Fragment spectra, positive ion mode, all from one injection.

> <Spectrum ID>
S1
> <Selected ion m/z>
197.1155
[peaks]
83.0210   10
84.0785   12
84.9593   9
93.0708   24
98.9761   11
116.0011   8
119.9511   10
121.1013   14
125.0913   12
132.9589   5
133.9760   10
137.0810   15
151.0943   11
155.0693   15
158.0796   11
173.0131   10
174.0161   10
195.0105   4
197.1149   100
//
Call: Losses from the precursor: C3H6 to 155.0693. Small ions: 121.1013 C9H13+. Eluted at 3.5 min.

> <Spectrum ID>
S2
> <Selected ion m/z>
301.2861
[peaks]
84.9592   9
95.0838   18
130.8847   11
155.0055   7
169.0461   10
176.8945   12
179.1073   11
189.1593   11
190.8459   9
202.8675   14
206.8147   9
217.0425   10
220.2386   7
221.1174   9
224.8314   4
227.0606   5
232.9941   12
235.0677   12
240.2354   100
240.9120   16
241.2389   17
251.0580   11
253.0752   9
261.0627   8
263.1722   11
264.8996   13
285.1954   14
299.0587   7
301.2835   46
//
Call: Best ion formula, uncertain: C17H37N2O2+. Some main peaks are unassigned, so the spectrum may be mixed. Eluted at 6.0 min.

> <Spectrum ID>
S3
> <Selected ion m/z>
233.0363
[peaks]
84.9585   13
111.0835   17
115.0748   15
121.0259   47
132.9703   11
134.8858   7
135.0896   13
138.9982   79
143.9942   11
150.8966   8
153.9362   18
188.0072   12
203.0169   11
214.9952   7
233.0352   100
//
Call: Ion formula C13H10ClO2+; adduct and structure open. A better scan would help confirm this. Some main peaks are unassigned, so the spectrum may be mixed. Eluted at 6.7 min.

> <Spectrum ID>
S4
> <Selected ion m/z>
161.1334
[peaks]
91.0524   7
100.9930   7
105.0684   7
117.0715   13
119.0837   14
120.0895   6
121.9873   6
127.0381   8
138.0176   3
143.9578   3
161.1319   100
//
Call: Ion formula C12H17+; adduct and structure open. A better scan would help confirm this. Eluted at 6.8 min.

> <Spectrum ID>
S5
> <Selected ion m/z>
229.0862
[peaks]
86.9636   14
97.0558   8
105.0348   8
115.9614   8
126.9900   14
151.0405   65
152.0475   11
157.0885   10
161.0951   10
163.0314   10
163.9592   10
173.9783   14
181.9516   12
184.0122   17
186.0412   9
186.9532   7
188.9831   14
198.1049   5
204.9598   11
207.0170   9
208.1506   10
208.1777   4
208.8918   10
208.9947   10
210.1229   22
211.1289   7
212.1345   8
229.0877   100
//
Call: Likely formula C14H12O3 ([M+H]+, ion C14H13O3+). Eluted at 7.0 min.

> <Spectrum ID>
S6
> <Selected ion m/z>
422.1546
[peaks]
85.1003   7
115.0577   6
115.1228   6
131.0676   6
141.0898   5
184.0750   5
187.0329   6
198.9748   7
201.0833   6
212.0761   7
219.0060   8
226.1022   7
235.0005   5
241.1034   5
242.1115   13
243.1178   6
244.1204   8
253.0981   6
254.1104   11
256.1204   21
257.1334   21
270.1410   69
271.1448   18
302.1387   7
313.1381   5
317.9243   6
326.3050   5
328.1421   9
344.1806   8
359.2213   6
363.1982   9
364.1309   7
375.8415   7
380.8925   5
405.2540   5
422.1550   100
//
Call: Likely formula C20H24FN3O4S ([M+H]+, ion C20H25FN3O4S+). Confidence 0.82. Eluted at 7.0 min.
Structure candidates for C20H24FN3O4S [M+H]+, most likely first: CC(C)c1nc(N(C)S(C)(=O)=O)nc(-c2ccc(F)cc2)c1C=CC1OCCO1 0.19 | CCOC(=O)C=Cc1c(-c2ccc(F)cc2)nc(N(C)S(C)(=O)=O)nc1C(C)C 0.06 | something else 0.75
Peaks: 85.1003 = C6H13+ | 115.0577 = C6H11S+ | 115.1228 = C6H15N2+ | 201.0833 = C12H10FN2+ | 212.0761 = C7H15FNO3S+ | 242.1115 = C11H17FN3S+ | 270.1410 = C16H17FN3+ | 364.1309 = C17H22N3O4S+ | 422.1550 = C20H25FN3O4S+ (precursor)

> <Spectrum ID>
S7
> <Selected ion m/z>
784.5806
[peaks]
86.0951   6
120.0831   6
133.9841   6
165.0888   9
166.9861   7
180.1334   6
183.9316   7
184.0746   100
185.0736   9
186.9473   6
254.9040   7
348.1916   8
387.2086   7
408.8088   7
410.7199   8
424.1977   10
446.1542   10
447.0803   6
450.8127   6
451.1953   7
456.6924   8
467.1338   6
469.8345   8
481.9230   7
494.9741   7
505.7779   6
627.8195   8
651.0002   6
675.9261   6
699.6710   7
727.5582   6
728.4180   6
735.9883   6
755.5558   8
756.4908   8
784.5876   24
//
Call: Likely formula C44H82NO8P ([M+H]+, ion C44H83NO8P+). Confidence 0.75. Eluted at 7.3 min.
Peaks: 348.1916 = C16H31NO5P+ | 727.5582 = C42H80O7P+ | 755.5558 = C43H80O8P+ | 784.5876 = C44H83NO8P+ (precursor)

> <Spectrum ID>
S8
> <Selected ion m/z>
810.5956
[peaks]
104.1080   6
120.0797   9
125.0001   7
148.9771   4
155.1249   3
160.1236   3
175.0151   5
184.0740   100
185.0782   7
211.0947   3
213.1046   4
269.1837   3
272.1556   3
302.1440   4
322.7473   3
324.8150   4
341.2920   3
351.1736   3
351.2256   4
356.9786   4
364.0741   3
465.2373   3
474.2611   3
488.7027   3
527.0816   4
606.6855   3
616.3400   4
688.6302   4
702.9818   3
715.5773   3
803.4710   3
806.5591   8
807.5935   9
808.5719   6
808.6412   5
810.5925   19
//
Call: Likely formula C46H84NO8P ([M+H]+, ion C46H85NO8P+). Confidence 0.80. Eluted at 8.5 min.
Peaks: 104.1080 = C5H14NO+ | 120.0797 = C8H10N+ | 125.0001 = C2H6O4P+ | 175.0151 = C6H8O4P+ | 184.0740 = C5H15NO4P+ | 810.5925 = C46H85NO8P+ (precursor)

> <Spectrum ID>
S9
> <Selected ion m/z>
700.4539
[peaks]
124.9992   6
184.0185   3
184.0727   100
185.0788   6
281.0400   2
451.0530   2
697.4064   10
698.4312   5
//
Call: Best ion formula, uncertain: C37H67NO9P+. Likely class: Glycerophospholipids. Confidence 0.75. Eluted at 9.6 min.
Peaks: 124.9992 = C2H6O4P+ | 184.0727 = C5H15NO4P+

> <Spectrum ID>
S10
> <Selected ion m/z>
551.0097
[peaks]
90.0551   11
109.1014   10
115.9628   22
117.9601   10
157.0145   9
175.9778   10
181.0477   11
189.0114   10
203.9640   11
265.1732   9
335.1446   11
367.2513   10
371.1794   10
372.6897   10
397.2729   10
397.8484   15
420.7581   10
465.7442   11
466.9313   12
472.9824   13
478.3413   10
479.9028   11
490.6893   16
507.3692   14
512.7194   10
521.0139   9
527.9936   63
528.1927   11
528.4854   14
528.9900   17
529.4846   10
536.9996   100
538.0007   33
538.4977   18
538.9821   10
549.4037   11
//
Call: Small ions: 109.1014 C8H13+, 90.0551 C3H8NO2+. Eluted at 10.5 min.

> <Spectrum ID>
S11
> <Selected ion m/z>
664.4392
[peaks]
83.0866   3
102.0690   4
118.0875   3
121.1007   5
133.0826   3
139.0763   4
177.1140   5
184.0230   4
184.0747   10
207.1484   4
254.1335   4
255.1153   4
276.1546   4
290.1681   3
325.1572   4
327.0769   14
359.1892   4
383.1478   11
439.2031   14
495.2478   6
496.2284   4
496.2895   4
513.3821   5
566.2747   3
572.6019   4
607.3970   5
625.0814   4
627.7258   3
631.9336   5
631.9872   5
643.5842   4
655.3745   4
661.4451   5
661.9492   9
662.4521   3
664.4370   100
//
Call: Small ions: 121.1007 C9H13+, 83.0866 C6H11+. Eluted at 11.3 min.

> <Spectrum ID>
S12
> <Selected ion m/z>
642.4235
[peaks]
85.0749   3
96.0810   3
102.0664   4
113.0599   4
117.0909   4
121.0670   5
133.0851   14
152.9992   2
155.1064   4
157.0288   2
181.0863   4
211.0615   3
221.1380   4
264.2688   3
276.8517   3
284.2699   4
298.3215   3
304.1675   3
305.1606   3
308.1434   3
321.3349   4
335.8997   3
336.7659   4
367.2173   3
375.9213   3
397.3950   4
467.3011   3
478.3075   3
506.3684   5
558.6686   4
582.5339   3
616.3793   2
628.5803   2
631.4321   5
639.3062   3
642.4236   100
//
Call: Small ions: 96.0810 C6H10N+, 85.0749 C4H9N2+. Eluted at 11.4 min.

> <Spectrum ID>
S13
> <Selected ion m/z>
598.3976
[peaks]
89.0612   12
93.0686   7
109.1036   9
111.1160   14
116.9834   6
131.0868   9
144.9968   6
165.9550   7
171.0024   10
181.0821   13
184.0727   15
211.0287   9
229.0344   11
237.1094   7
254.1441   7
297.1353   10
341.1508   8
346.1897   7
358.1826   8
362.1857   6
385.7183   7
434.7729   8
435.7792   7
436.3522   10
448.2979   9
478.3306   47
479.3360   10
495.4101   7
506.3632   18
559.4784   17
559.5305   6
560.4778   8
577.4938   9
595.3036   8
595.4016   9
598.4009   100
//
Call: Small ions: 111.1160 C8H15+. Eluted at 11.5 min.

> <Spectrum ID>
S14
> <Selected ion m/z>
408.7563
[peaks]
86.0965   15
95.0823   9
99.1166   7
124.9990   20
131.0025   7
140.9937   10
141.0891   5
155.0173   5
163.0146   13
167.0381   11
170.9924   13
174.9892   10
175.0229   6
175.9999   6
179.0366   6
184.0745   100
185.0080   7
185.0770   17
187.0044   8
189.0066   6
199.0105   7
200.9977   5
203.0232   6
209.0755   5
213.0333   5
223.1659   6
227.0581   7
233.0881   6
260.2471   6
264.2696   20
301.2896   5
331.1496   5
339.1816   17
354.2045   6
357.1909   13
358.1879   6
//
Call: Small ions: 99.1166 C7H15+, 86.0965 C5H12N+. Eluted at 12.1 min.

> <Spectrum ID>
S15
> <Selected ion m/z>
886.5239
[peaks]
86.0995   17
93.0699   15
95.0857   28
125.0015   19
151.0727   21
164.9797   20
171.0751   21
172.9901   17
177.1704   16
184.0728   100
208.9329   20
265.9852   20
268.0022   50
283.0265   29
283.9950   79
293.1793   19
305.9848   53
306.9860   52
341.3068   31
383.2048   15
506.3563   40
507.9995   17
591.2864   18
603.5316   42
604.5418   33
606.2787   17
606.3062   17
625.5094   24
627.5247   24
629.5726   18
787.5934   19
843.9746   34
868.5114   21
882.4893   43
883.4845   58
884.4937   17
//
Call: Losses from the precursor: H2O to 868.5114. Small ions: 95.0857 C7H11+, 93.0699 C7H9+. Eluted at 12.8 min.

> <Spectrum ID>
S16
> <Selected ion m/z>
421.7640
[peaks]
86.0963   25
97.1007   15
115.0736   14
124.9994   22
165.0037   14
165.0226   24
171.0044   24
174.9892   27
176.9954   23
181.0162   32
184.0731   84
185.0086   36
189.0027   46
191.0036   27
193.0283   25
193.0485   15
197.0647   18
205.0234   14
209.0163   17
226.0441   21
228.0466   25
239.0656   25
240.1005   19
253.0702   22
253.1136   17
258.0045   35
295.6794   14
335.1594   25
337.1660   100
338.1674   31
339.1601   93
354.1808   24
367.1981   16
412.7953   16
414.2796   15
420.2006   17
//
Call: Small ions: 97.1007 C7H13+, 86.0963 C5H12N+. Eluted at 13.1 min.

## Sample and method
Source: Homo sapiens
Instrument: maXis 4G
Preparation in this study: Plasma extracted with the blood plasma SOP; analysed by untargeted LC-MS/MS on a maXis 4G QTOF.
Clinical group: healthy
Material: blood plasma
Title: Nobel twin study blood plasma
Keywords: blood, serum, twins, NAFLD, Cirrhosis
Repository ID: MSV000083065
